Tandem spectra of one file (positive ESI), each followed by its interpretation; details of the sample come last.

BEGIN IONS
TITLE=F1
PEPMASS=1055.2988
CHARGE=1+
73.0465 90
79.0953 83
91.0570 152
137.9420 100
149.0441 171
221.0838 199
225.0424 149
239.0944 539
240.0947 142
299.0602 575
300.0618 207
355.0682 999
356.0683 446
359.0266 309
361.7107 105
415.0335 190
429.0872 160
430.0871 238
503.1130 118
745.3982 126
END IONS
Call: Likely siloxane background ion.

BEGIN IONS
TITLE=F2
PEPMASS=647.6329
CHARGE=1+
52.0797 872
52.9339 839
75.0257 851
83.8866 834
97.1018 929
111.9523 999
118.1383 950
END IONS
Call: Best ion formula, uncertain: C43H83O3+. This ion alone may not settle the call. Some main peaks are unassigned, so the spectrum may be mixed.

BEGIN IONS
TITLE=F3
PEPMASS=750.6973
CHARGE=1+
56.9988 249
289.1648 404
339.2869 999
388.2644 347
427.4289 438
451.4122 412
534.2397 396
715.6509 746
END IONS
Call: Best ion formula, uncertain: C47H92NO5+.

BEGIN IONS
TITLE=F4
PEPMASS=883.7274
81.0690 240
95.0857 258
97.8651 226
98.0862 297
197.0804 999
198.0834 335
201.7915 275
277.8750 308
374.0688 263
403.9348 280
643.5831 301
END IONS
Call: No confident formula. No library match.

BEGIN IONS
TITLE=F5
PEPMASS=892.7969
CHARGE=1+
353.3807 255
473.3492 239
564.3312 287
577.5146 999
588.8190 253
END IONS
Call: Best ion formula, uncertain: C55H106NO7+.
Peak assignments: 473.3492 = C29H47NO4+•; 577.5146 = C37H69O4+

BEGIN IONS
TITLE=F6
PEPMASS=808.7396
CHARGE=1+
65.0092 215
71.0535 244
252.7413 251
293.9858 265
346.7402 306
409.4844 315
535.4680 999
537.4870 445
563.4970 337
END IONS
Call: Likely formula C50H94O6 ([M+NH4]+, ion C50H98NO6+). Some main peaks are unassigned, so the spectrum may be mixed.

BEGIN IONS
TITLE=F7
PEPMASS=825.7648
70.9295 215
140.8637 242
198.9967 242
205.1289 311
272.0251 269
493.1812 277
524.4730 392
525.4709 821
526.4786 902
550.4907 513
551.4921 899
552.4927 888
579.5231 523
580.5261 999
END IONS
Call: Best ion formula, uncertain: C50H101N2O6+. This ion alone may not settle the call.

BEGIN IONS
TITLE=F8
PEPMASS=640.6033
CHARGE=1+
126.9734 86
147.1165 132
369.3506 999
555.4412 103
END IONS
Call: Probably CE 16:1, C43H74O2, as [M+NH4]+.
Peak assignments: 147.1165 = C11H15+; 369.3506 = C27H45+

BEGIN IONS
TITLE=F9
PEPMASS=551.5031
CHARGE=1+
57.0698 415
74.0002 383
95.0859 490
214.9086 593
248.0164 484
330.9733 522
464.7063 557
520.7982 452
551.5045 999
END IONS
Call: Best ion formula, uncertain: C35H67O4+. Some main peaks are unassigned, so the spectrum may be mixed.

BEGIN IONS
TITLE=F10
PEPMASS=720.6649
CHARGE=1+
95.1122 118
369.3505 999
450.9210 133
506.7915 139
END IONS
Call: Best ion formula, uncertain: C49H86NO2+. Likely class: Steroids and steroid derivatives.
Peak assignments: 369.3505 = C27H45+

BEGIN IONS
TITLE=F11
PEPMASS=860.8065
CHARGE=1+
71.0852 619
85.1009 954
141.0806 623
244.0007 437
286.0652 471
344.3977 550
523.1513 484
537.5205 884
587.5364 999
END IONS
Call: Best ion formula, uncertain: C55H106NO5+.
Peak assignments: 71.0852 = C5H11+; 85.1009 = C6H13+; 537.5205 = C35H69O3+; 587.5364 = C39H71O3+

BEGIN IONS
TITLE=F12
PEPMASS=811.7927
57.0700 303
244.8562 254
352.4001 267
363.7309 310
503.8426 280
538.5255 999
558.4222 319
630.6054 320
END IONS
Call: The ion is C51H104NO5+. What was isolated is the M+1 isotope of that ion.

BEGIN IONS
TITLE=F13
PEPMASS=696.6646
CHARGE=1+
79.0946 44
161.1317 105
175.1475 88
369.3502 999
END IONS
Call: Tentatively the lipid CE 20:1 (C47H82O2, [M+NH4]+).
Peak assignments: 161.1317 = C12H17+; 175.1475 = C13H19+; 369.3502 = C27H45+

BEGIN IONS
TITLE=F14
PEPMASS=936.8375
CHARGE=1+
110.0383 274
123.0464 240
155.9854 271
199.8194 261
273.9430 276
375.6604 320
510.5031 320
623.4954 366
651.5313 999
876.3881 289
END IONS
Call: Best ion formula, uncertain: C61H110NO5+. Some main peaks are unassigned, so the spectrum may be mixed.

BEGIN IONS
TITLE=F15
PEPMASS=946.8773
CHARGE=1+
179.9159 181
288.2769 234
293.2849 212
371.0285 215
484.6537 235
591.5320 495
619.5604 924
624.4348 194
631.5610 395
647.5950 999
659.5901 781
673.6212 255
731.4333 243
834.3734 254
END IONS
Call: The ion is C60H116NO6+.

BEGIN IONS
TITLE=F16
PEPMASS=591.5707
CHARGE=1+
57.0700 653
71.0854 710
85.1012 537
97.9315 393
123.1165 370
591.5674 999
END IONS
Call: Best ion formula, uncertain: C39H75O3+.
Peak assignments: 57.0700 = C4H9+; 71.0854 = C5H11+; 85.1012 = C6H13+; 123.1165 = C9H15+; 591.5674 = precursor

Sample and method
Source: Homo sapiens
Acquired on: Thermo Q Exactive Orbitrap
Genotype: THEM6 overexpression
Extract: butanol-methanol 1:1
Strain: CWR22res
Material: prostate cancer cells
Sample metadata: condition: CWR22res_T6_OE; chromatography: Reversed phase; Acquity CSH C18 (100 x 2.1mm, 1.7um)
Study: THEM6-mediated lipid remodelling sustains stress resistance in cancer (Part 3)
